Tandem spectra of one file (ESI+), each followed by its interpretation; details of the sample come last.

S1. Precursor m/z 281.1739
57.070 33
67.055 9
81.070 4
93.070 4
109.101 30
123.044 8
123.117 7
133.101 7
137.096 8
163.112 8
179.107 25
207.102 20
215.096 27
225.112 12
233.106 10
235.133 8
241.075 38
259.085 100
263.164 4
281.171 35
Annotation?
Ion formula probably C16H25O4+. Some main peaks are unassigned, so the spectrum may be mixed. RT 3.0 min.

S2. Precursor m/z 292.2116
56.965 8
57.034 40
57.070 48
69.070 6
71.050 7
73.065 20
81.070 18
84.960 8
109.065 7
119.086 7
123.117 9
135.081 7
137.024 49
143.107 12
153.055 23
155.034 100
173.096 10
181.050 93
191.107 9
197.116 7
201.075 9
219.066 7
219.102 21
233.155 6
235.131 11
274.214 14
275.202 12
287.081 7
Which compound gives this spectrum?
Ion formula probably C14H30NO5+. This scan alone may not settle the call. RT 2.9 min.

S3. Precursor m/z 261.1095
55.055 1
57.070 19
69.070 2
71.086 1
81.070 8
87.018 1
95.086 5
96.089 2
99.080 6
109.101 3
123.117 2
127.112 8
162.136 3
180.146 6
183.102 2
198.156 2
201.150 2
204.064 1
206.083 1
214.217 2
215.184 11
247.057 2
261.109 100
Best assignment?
Ion C13H18NaO4+, likely [M+Na]+ of C13H18O4; structure open. This scan alone may not settle the call. RT 3.1 min.
Peak formulas, by exact mass: 55.055 C4H7+; 57.070 C4H9+; 69.070 C5H9+; 71.086 C5H11+; 81.070 C6H9+; 95.086 C7H11+; 99.080 C6H11O+; 109.101 C8H13+; 123.117 C9H15+; 127.112 C8H15O+; 183.102 C10H15O3+ loss of C3H3NaO; 261.109 precursor

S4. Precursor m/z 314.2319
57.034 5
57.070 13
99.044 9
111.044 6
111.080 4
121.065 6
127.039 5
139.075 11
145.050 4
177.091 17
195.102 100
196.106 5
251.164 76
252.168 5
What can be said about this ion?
Ion formula probably C17H32NO4+. This scan alone may not settle the call. Some main peaks are unassigned, so the spectrum may be mixed. RT 3.0 min.

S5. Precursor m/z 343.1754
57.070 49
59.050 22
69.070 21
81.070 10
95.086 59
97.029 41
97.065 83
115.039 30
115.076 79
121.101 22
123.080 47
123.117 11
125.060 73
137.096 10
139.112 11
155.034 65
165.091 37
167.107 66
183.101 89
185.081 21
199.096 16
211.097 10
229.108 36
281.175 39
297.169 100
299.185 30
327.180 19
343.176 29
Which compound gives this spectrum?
Ion formula probably C17H27O7+. RT 2.9 min.
Peak formulas, by exact mass: 57.070 C4H9+; 59.050 C3H7O+; 69.070 C5H9+; 81.070 C6H9+; 95.086 C7H11+; 97.029 C5H5O2+; 97.065 C6H9O+; 115.039 C5H7O3+; 115.076 C6H11O2+; 121.101 C9H13+; 123.080 C8H11O+; 123.117 C9H15+; 125.060 C7H9O2+; 137.096 C9H13O+; 139.112 C9H15O+; 155.034 C7H7O4+; 165.091 C10H13O2+; 167.107 C10H15O2+; 183.101 C10H15O3+; 185.081 C9H13O4+; 199.096 C10H15O4+; 211.097 C11H15O4+; 229.108 C11H17O5+; 281.175 C16H25O4+ loss of CH2O3; 297.169 C16H25O5+ loss of CH2O2; 299.185 C16H27O5+ loss of CO2; 343.176 precursor

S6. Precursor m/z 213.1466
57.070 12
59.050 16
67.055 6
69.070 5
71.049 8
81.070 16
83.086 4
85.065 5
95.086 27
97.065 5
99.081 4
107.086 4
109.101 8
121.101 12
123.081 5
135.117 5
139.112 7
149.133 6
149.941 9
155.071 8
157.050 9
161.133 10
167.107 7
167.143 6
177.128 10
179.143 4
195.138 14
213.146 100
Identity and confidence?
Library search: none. No confident formula. Low-mass fragments fit 135.117 C10H15+, 121.101 C9H13+, 95.086 C7H11+, 59.050 C3H7O+, 57.070 C4H9+. RT 2.9 min.

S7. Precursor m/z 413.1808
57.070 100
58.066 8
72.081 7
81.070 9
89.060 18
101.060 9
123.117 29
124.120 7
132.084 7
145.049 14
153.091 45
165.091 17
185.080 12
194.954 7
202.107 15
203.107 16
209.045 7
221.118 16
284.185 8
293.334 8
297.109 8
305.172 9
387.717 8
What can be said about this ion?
Ion formula probably C20H29O9+. The call may need more than this one scan. RT 2.9 min.
Peak formulas, by exact mass: 57.070 C4H9+; 81.070 C6H9+; 89.060 C4H9O2+; 101.060 C5H9O2+; 123.117 C9H15+; 145.049 C6H9O4+; 153.091 C9H13O2+; 165.091 C10H13O2+; 185.080 C9H13O4+; 203.107 C13H15O2+; 209.045 C10H9O5+; 221.118 C13H17O3+

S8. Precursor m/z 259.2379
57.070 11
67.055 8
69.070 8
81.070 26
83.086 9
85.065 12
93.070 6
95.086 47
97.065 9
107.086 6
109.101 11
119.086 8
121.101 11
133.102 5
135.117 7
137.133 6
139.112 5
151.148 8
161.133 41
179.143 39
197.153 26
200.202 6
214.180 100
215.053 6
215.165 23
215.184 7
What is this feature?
Ion C14H31N2O2+, likely [M+H]+ of C14H30N2O2; structure open. This scan alone may not settle the call. RT 3.0 min.
Peak formulas, by exact mass: 57.070 C4H9+; 67.055 C5H7+; 69.070 C5H9+; 81.070 C6H9+; 83.086 C6H11+; 85.065 C5H9O+; 93.070 C7H9+; 95.086 C7H11+; 97.065 C6H9O+; 107.086 C8H11+; 109.101 C8H13+; 119.086 C9H11+; 121.101 C9H13+; 133.102 C10H13+; 135.117 C10H15+; 137.133 C10H17+; 139.112 C9H15O+; 151.148 C11H19+; 200.202 C12H26NO+ loss of C2H5NO; 214.180 C12H24NO2+ loss of C2H7N

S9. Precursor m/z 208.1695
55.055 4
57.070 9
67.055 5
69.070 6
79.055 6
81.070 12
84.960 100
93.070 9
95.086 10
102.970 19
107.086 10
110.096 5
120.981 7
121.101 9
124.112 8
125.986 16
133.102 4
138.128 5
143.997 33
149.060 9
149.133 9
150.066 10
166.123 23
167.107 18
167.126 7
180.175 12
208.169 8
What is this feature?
Composition C13H22NO+; not identified further. Another ion of the same compound would help confirm this. Some main peaks are unassigned, so the spectrum may be mixed. RT 3.0 min.

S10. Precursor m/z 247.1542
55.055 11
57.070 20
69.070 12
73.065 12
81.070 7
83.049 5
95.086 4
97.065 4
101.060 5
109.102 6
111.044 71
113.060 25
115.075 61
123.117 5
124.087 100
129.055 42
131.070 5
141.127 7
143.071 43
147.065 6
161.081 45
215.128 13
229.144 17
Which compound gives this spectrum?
Ion C12H23O5+, likely [M+H]+ of C12H22O5; structure open. RT 2.9 min.
Peak formulas, by exact mass: 55.055 C4H7+; 57.070 C4H9+; 69.070 C5H9+; 73.065 C4H9O+; 81.070 C6H9+; 83.049 C5H7O+; 95.086 C7H11+; 97.065 C6H9O+; 101.060 C5H9O2+; 109.102 C8H13+; 111.044 C6H7O2+; 113.060 C6H9O2+; 115.075 C6H11O2+; 123.117 C9H15+; 129.055 C6H9O3+; 131.070 C6H11O3+; 141.127 C9H17O+; 143.071 C7H11O3+; 147.065 C6H11O4+; 161.081 C7H13O4+ loss of C5H10O; 215.128 C11H19O4+ loss of CH4O; 229.144 C12H21O4+ loss of H2O

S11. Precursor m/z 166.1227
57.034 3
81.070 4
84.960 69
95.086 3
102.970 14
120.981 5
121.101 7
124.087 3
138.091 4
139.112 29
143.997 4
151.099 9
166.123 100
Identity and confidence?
Ion formula probably C10H16NO+. RT 3.1 min.

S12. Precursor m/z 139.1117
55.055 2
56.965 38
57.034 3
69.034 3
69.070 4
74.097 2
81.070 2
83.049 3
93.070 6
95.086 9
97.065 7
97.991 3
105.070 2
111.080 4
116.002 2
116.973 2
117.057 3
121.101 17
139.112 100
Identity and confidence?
Composition C9H15O+; not identified further. RT 3.0 min.
Peak formulas, by exact mass: 55.055 C4H7+ loss of C5H8O; 57.034 C3H5O+ loss of C6H10; 69.034 C4H5O+ loss of C5H10; 69.070 C5H9+ loss of C4H6O; 81.070 C6H9+ loss of C3H6O; 83.049 C5H7O+ loss of C4H8; 93.070 C7H9+ loss of C2H6O; 95.086 C7H11+ loss of C2H4O; 97.065 C6H9O+ loss of C3H6; 105.070 C8H9+ loss of CH6O; 111.080 C7H11O+ loss of C2H4; 121.101 C9H13+ loss of H2O; 139.112 precursor
Possible structures (probability): Trans,cis-2,6-Nonadienal, CCC=CCCC=CC=O as [M+H]+: 5%; 4-Hydroxynonenal, CCCCCC(O)C=CC=O as [M+H-H2O]+: 5%; 2-prop-2-enylcyclohexan-1-one, C=CCC1CCCCC1=O as [M+H]+: 3%; something else: 87%

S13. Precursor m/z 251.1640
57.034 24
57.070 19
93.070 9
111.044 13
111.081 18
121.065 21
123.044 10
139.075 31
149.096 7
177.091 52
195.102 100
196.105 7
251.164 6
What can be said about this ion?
Ion C15H23O3+, likely [M+H]+ of C15H22O3; structure open. RT 3.0 min.
Peak formulas, by exact mass: 57.034 C3H5O+; 57.070 C4H9+; 93.070 C7H9+; 111.044 C6H7O2+; 111.081 C7H11O+; 121.065 C8H9O+; 123.044 C7H7O2+; 139.075 C8H11O2+; 149.096 C10H13O+; 177.091 C11H13O2+ loss of C4H10O; 195.102 C11H15O3+ loss of C4H8; 251.164 precursor

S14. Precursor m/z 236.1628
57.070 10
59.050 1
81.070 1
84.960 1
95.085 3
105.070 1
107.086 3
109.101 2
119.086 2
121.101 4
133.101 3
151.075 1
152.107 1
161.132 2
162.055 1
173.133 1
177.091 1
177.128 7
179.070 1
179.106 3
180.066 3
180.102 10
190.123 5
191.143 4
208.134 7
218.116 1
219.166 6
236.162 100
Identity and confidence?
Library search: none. No confident formula. Low-mass fragments fit 161.132 C12H17+, 121.101 C9H13+, 119.086 C9H11+, 109.101 C8H13+, 105.070 C8H9+, 95.085 C7H11+, 81.070 C6H9+, 59.050 C3H7O+, 57.070 C4H9+. RT 3.0 min.

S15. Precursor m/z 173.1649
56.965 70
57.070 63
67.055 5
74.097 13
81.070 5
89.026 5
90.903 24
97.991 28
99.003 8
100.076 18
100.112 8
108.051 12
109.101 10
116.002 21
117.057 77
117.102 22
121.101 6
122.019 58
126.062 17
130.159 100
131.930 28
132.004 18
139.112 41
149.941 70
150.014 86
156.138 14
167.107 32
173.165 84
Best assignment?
[M+H]+ of C9H20N2O; a weak lead is 1,1-dibutylurea, CCCCN(CCCC)C(N)=O or something close to it. Some main peaks are unassigned, so the spectrum may be mixed. RT 3.0 min.

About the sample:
Source given for the study: environmental samples
Mass spectrometer: Q Exactive
Preparation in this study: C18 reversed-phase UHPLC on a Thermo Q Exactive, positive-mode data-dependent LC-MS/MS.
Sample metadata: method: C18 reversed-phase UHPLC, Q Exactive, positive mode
Study: EMP 500 Metabolomics
Keywords: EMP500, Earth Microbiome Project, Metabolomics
